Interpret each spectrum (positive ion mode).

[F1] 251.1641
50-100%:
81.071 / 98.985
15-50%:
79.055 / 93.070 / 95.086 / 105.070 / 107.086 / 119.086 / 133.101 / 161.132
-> Ion formula C15H23O3+; adduct and structure open. (p = 1.00). Collision energy 27.5.
Fragment ions: m/z 161.132 C12H17+ (loss of C3H6O3); m/z 133.101 C10H13+; m/z 119.086 C9H11+; m/z 107.086 C8H11+; m/z 105.070 C8H9+; m/z 95.086 C7H11+; m/z 93.070 C7H9+; m/z 81.071 C6H9+; m/z 79.055 C6H7+

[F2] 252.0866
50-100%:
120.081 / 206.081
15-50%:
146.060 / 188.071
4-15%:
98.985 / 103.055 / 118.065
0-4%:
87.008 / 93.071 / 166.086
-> Likely n-carboxyacetyl-d-phenylalanine, O=C(O)CC(=O)NC(Cc1ccccc1)C(=O)O (C12H13NO5, [M+H]+). Class: Carboxylic acids and derivatives. (p = 0.75). Collision energy 27.5.
Fragment ions: m/z 206.081 C11H12NO3+ (loss of CH2O2); m/z 188.071 C11H10NO2+ (loss of CH2O2 + H2O); m/z 146.060 C9H8NO+; m/z 120.081 C8H10N+ phenylalanine immonium; m/z 118.065 C8H8N+; m/z 103.055 C8H7+
Possible structures for C12H13NO5 [M+H]+ (probability): 0.75 n-carboxyacetyl-d-phenylalanine, O=C(O)CC(=O)NC(Cc1ccccc1)C(=O)O; 0.25 something else

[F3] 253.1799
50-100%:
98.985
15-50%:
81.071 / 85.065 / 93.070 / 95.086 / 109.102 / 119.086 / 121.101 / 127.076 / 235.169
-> Neutral losses: H2O to 235.169. Low-mass fragments fit 127.076 C7H11O2+, 121.101 C9H13+, 119.086 C9H11+, 109.102 C8H13+, 95.086 C7H11+, 93.070 C7H9+, 85.065 C5H9O+. No confident formula. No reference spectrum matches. Collision energy 27.5.

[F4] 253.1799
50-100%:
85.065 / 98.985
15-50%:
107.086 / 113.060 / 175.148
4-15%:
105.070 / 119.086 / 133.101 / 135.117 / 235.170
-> Ion formula probably C15H25O3+. The call may need more than this one scan. (p = 0.55). Collision energy 27.5.
Fragment ions: m/z 235.170 C15H23O2+ (loss of H2O); m/z 175.148 C13H19+ (loss of C2H6O3); m/z 135.117 C10H15+; m/z 133.101 C10H13+; m/z 119.086 C9H11+; m/z 113.060 C6H9O2+; m/z 107.086 C8H11+; m/z 105.070 C8H9+; m/z 85.065 C5H9O+

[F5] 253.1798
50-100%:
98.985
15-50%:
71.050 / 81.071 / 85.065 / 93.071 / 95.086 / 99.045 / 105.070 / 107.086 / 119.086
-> Ion formula C15H25O3+; adduct and structure open. (p = 1.00). Collision energy 27.5.
Fragment ions: m/z 119.086 C9H11+; m/z 107.086 C8H11+; m/z 105.070 C8H9+; m/z 99.045 C5H7O2+; m/z 95.086 C7H11+; m/z 93.071 C7H9+; m/z 85.065 C5H9O+; m/z 81.071 C6H9+; m/z 71.050 C4H7O+

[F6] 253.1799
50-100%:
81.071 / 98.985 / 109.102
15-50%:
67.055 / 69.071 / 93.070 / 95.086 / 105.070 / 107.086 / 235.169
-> Ion formula C15H25O3+; adduct and structure open. (p = 1.00). Collision energy 27.5.
Fragment ions: m/z 235.169 C15H23O2+ (loss of H2O); m/z 109.102 C8H13+; m/z 107.086 C8H11+; m/z 105.070 C8H9+; m/z 95.086 C7H11+; m/z 93.070 C7H9+; m/z 81.071 C6H9+; m/z 69.071 C5H9+; m/z 67.055 C5H7+

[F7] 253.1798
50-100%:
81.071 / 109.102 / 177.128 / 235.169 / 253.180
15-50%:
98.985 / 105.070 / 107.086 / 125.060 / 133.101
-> Likely formula C15H24O3 ([M+H]+, ion C15H25O3+). (p = 0.74). Collision energy 27.5.
Fragment ions: m/z 253.180 C15H25O3+ precursor; m/z 235.169 C15H23O2+ (loss of H2O); m/z 177.128 C12H17O+ (loss of C3H8O2); m/z 133.101 C10H13+; m/z 125.060 C7H9O2+; m/z 109.102 C8H13+; m/z 107.086 C8H11+; m/z 105.070 C8H9+; m/z 81.071 C6H9+

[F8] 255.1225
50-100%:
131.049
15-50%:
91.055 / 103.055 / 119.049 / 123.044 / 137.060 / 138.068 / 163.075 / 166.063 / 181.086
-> Likely formula C13H18O5 ([M+H]+, ion C13H19O5+). (p = 0.88). Collision energy 27.5.
Fragment ions: m/z 181.086 C10H13O3+ (loss of C3H6O2); m/z 166.063 C9H10O3+•; m/z 163.075 C10H11O2+ (loss of C3H8O3); m/z 138.068 C8H10O2+•; m/z 137.060 C8H9O2+; m/z 131.049 C9H7O+; m/z 123.044 C7H7O2+; m/z 119.049 C8H7O+; m/z 103.055 C8H7+; m/z 91.055 C7H7+

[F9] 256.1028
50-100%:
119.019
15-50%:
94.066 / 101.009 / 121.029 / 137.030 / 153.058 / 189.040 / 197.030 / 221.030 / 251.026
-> Ion formula C8H18NO8+; adduct and structure open. Collision energy 27.5.

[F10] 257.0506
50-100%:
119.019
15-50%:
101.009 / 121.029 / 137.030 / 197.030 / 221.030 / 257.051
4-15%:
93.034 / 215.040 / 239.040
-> Neutral losses: H2O to 239.040, 2 H2O to 221.030, C2H2O to 215.040, C2H4O2 to 197.030. No confident formula. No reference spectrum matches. Collision energy 27.5.

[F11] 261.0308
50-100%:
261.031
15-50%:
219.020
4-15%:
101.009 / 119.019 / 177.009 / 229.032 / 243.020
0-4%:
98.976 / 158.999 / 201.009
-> Neutral losses: H2O to 243.020, C2H2O to 219.020, C2H4O2 to 201.009. Ranked ion formulas (unconfirmed): C5H14N2O6PS+ 0.10. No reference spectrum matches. Collision energy 27.5.

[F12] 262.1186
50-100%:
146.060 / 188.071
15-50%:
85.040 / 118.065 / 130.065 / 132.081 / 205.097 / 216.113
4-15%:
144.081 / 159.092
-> Tentatively Glycyl-tryptophan, NCC(=O)NC(Cc1c[nH]c2ccccc12)C(=O)O or a related isomer (C13H15N3O3, [M+H]+). Class: Carboxylic acids and derivatives. (p = 0.68). Collision energy 27.5.
Fragment ions: m/z 216.113 C12H14N3O+ (loss of CH2O2); m/z 205.097 C11H13N2O2+ (loss of C2H3NO); m/z 188.071 C11H10NO2+ (loss of C2H6N2O); m/z 159.092 C10H11N2+; m/z 146.060 C9H8NO+; m/z 144.081 C10H10N+; m/z 132.081 C9H10N+; m/z 130.065 C9H8N+; m/z 118.065 C8H8N+; m/z 85.040 C3H5N2O+
Possible structures for C13H15N3O3 [M+H]+ (probability): 0.68 Glycyl-tryptophan, NCC(=O)NC(Cc1c[nH]c2ccccc12)C(=O)O; 0.32 something else

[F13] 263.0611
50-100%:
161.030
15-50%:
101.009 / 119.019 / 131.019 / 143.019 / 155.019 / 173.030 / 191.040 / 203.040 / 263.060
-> Neutral losses: C2H4O2 to 203.040, C5H8O4 to 131.019, C6H10O5 to 101.009. No confident formula. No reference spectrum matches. Collision energy 27.5.

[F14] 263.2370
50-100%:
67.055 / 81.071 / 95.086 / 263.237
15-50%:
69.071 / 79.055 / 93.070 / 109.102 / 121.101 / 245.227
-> Ion formula C18H31O+; adduct and structure open. (p = 1.00). Collision energy 27.5.
Fragment ions: m/z 263.237 C18H31O+ precursor; m/z 245.227 C18H29+ (loss of H2O); m/z 121.101 C9H13+; m/z 109.102 C8H13+; m/z 95.086 C7H11+; m/z 93.070 C7H9+; m/z 81.071 C6H9+; m/z 79.055 C6H7+; m/z 69.071 C5H9+; m/z 67.055 C5H7+

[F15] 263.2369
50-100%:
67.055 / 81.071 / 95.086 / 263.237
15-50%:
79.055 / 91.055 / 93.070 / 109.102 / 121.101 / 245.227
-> Ion formula C18H31O+; adduct and structure open. Class: Fatty Acyls. (p = 1.00). Collision energy 27.5.
Fragment ions: m/z 263.237 C18H31O+ precursor; m/z 245.227 C18H29+ (loss of H2O); m/z 121.101 C9H13+; m/z 109.102 C8H13+; m/z 95.086 C7H11+; m/z 93.070 C7H9+; m/z 91.055 C7H7+; m/z 81.071 C6H9+; m/z 79.055 C6H7+; m/z 67.055 C5H7+

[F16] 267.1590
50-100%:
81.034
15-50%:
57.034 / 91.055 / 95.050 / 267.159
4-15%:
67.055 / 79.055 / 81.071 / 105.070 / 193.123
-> Likely formula C15H22O4 ([M+H]+, ion C15H23O4+). (p = 0.75). Collision energy 27.5.
Fragment ions: m/z 267.159 C15H23O4+ precursor; m/z 193.123 C12H17O2+ (loss of C3H6O2); m/z 105.070 C8H9+; m/z 95.050 C6H7O+; m/z 91.055 C7H7+; m/z 81.071 C6H9+; m/z 81.034 C5H5O+; m/z 79.055 C6H7+; m/z 67.055 C5H7+; m/z 57.034 C3H5O+
Possible structures for C15H22O4 [M+H]+ (probability): 0.14 O=C(CCCCCCCc1ccco1)OCC1CO1 (in silico); 0.86 something else

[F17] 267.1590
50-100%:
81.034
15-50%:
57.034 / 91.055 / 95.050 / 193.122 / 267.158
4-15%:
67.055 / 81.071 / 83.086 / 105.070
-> Likely formula C15H22O4 ([M+H]+, ion C15H23O4+). (p = 0.75). Collision energy 27.5.
Fragment ions: m/z 267.158 C15H23O4+ precursor; m/z 193.122 C12H17O2+ (loss of C3H6O2); m/z 105.070 C8H9+; m/z 95.050 C6H7O+; m/z 91.055 C7H7+; m/z 83.086 C6H11+; m/z 81.071 C6H9+; m/z 81.034 C5H5O+; m/z 67.055 C5H7+; m/z 57.034 C3H5O+
Possible structures for C15H22O4 [M+H]+ (probability): 0.14 O=C(CCCCCCCc1ccco1)OCC1CO1 (in silico); 0.86 something else

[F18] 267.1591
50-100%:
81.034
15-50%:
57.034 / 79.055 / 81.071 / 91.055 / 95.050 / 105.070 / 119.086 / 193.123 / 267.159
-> Likely formula C15H22O4 ([M+H]+, ion C15H23O4+). (p = 0.75). Collision energy 27.5.
Fragment ions: m/z 267.159 C15H23O4+ precursor; m/z 193.123 C12H17O2+ (loss of C3H6O2); m/z 119.086 C9H11+; m/z 105.070 C8H9+; m/z 95.050 C6H7O+; m/z 91.055 C7H7+; m/z 81.071 C6H9+; m/z 81.034 C5H5O+; m/z 79.055 C6H7+; m/z 57.034 C3H5O+
Possible structures for C15H22O4 [M+H]+ (probability): 0.14 O=C(CCCCCCCc1ccco1)OCC1CO1 (in silico); 0.86 something else

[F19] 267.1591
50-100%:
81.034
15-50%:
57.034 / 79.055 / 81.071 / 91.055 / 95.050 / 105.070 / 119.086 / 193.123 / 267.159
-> Likely formula C15H22O4 ([M+H]+, ion C15H23O4+). (p = 0.75). Collision energy 27.5.
Fragment ions: m/z 267.159 C15H23O4+ precursor; m/z 193.123 C12H17O2+ (loss of C3H6O2); m/z 119.086 C9H11+; m/z 105.070 C8H9+; m/z 95.050 C6H7O+; m/z 91.055 C7H7+; m/z 81.071 C6H9+; m/z 81.034 C5H5O+; m/z 79.055 C6H7+; m/z 57.034 C3H5O+
Possible structures for C15H22O4 [M+H]+ (probability): 0.14 O=C(CCCCCCCc1ccco1)OCC1CO1 (in silico); 0.86 something else

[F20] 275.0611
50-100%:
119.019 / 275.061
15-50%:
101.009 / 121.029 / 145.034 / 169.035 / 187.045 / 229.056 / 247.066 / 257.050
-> Neutral losses: H2O to 257.050, CO to 247.066, CH2O2 to 229.056. No confident formula. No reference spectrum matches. Collision energy 27.5.

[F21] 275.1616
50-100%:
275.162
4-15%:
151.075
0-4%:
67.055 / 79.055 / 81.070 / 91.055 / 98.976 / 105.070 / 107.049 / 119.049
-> Low-mass fragments fit 107.049 C7H7O+, 105.070 C8H9+, 91.055 C7H7+, 81.070 C6H9+, 79.055 C6H7+. No confident formula. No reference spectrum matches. Collision energy 27.5.

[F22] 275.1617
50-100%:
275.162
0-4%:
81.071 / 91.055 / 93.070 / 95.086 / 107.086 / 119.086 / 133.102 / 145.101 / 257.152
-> Ion formula probably C15H24NaO3+. (p = 0.86). Collision energy 27.5.
Fragment ions: m/z 275.162 C15H24NaO3+ precursor; m/z 257.152 C15H22NaO2+ (loss of H2O); m/z 145.101 C11H13+; m/z 133.102 C10H13+; m/z 119.086 C9H11+; m/z 107.086 C8H11+; m/z 95.086 C7H11+; m/z 93.070 C7H9+; m/z 91.055 C7H7+; m/z 81.071 C6H9+

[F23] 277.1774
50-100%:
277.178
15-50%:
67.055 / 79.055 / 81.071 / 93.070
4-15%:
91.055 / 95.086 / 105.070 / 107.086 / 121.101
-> Low-mass fragments fit 121.101 C9H13+, 107.086 C8H11+, 95.086 C7H11+, 93.070 C7H9+. No confident formula. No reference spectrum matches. Collision energy 27.5.

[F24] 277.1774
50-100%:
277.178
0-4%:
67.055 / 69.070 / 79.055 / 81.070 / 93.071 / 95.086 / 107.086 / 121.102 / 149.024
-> Ion formula probably C15H26NaO3+. (p = 0.67). Collision energy 27.5.
Fragment ions: m/z 277.178 C15H26NaO3+ precursor; m/z 121.102 C9H13+; m/z 107.086 C8H11+; m/z 95.086 C7H11+; m/z 93.071 C7H9+; m/z 81.070 C6H9+; m/z 79.055 C6H7+; m/z 69.070 C5H9+; m/z 67.055 C5H7+

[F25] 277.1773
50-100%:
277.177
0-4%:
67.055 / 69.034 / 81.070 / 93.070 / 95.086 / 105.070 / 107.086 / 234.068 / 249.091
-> Low-mass fragments fit 107.086 C8H11+, 95.086 C7H11+, 93.070 C7H9+, 81.070 C6H9+. No confident formula. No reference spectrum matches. Collision energy 27.5.

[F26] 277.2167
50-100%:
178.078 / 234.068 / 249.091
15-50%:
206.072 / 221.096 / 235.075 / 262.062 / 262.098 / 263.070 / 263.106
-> No confident formula. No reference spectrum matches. Collision energy 27.5.

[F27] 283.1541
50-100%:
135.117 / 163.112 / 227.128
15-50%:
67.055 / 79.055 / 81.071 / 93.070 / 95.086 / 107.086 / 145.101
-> Likely formula C15H22O5 ([M+H]+, ion C15H23O5+). (p = 0.81). Collision energy 27.5.
Fragment ions: m/z 227.128 C12H19O4+ (loss of C3H4O); m/z 163.112 C11H15O+; m/z 145.101 C11H13+; m/z 135.117 C10H15+; m/z 107.086 C8H11+; m/z 95.086 C7H11+; m/z 93.070 C7H9+; m/z 81.071 C6H9+; m/z 79.055 C6H7+; m/z 67.055 C5H7+

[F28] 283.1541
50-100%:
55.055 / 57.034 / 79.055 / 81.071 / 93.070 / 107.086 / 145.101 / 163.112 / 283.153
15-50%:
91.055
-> Likely formula C15H22O5 ([M+H]+, ion C15H23O5+). (p = 0.81). Collision energy 27.5.
Fragment ions: m/z 283.153 C15H23O5+ precursor; m/z 163.112 C11H15O+; m/z 145.101 C11H13+; m/z 107.086 C8H11+; m/z 93.070 C7H9+; m/z 91.055 C7H7+; m/z 81.071 C6H9+; m/z 79.055 C6H7+; m/z 57.034 C3H5O+; m/z 55.055 C4H7+

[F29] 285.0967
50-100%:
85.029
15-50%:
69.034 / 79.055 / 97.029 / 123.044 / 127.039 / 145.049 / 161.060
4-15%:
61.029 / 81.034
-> Tentatively Benzoyl-beta-D-glucoside, O=C(OC1OC(CO)C(O)C(O)C1O)c1ccccc1 or a related isomer (C13H16O7, [M+H]+). Class: Organooxygen compounds. (p = 0.62). Collision energy 27.5.
Fragment ions: m/z 161.060 C10H9O2+; m/z 145.049 C6H9O4+; m/z 127.039 C6H7O3+; m/z 123.044 C7H7O2+; m/z 97.029 C5H5O2+; m/z 85.029 C4H5O2+; m/z 81.034 C5H5O+; m/z 79.055 C6H7+; m/z 69.034 C4H5O+; m/z 61.029 C2H5O2+
Possible structures for C13H16O7 [M+H]+ (probability): 0.62 Benzoyl-beta-D-glucoside, O=C(OC1OC(CO)C(O)C(O)C1O)c1ccccc1; 0.38 something else

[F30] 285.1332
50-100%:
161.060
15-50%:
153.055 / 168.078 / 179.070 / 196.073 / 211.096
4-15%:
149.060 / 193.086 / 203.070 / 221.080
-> Likely formula C14H20O6 ([M+H]+, ion C14H21O6+). (p = 0.88). Collision energy 27.5.
Fragment ions: m/z 221.080 C12H13O4+ (loss of C2H8O2); m/z 211.096 C11H15O4+ (loss of C3H6O2); m/z 203.070 C12H11O3+ (loss of C2H10O3); m/z 196.073 C10H12O4+•; m/z 193.086 C11H13O3+ (loss of C3H8O3); m/z 179.070 C10H11O3+; m/z 168.078 C9H12O3+•; m/z 153.055 C8H9O3+; m/z 149.060 C9H9O2+

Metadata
Species named by the depositors: Schisandra chinensis
Instrument: Q Exactive
Project: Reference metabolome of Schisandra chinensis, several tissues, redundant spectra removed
